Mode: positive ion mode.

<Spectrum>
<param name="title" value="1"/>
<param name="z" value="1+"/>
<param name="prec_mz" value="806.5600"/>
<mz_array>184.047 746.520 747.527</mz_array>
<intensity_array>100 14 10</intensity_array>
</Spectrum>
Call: Ion formula probably C46H81NO8P+. A better scan would help confirm this. It comes off at 2295 s.

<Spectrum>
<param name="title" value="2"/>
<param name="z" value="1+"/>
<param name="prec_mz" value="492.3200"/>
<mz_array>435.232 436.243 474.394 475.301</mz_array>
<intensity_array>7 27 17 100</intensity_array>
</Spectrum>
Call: Ion formula probably C28H47NO4P+. This ion alone may not settle the call. It comes off at 2436 s.

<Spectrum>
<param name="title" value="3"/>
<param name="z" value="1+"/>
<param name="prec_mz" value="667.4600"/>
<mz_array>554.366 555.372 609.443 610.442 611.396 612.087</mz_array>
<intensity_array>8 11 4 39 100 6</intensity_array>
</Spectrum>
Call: Ranked ion formulas (unconfirmed): C33H68N2O9P+ 0.18. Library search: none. It comes off at 2872 s.

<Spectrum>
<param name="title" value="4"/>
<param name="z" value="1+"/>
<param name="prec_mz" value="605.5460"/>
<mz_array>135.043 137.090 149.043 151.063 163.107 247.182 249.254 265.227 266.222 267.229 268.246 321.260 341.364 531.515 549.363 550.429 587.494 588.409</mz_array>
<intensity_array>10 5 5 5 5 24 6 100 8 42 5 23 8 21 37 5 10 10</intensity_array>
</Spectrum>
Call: Composition C39H73O4+; not identified further. A better scan would help confirm this. It comes off at 2386 s.

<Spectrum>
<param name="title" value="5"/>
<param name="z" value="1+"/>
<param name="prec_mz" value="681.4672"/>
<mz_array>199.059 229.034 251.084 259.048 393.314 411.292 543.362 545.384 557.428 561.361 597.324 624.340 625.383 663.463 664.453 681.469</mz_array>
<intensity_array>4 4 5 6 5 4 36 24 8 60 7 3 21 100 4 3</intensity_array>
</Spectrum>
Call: Ion formula probably C42H65O7+. It comes off at 2131 s.

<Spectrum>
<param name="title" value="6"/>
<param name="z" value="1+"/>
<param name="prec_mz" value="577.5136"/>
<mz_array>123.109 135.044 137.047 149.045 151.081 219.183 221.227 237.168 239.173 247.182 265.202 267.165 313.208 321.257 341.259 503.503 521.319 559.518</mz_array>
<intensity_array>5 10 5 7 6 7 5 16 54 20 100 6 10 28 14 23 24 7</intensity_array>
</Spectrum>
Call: Ion formula probably C37H69O4+. A better scan would help confirm this. It comes off at 2809 s.

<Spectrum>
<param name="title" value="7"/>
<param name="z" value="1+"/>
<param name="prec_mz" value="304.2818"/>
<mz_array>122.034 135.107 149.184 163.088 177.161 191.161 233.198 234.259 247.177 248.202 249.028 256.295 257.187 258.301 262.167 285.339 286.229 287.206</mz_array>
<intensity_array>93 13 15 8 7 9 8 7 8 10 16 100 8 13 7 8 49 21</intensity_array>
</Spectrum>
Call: Ion formula probably C17H38NO3+. A better scan would help confirm this. Much of the strong signal is not assigned to this ion. It comes off at 1828 s.

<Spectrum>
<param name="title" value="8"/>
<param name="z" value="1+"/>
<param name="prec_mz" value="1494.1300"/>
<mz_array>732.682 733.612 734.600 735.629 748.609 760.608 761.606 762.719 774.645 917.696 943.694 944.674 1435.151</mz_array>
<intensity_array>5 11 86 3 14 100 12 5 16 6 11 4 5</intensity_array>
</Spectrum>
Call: Ion formula probably C80H164N2NaO16P2+. This ion alone may not settle the call. Much of the strong signal is not assigned to this ion. It comes off at 2748 s.

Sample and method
Organism or sample type: Homo sapiens
Mass spectrometer: LTQ Orbitrap Velos
Preparation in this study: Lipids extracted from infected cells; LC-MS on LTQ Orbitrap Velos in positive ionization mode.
Sample metadata: time: 12 h post-infection; material: cells; strain: 2B4; treatment: mock infection; method: lipidomics, positive ionization, LTQ Orbitrap Velos; dose: MOI 5
Dataset: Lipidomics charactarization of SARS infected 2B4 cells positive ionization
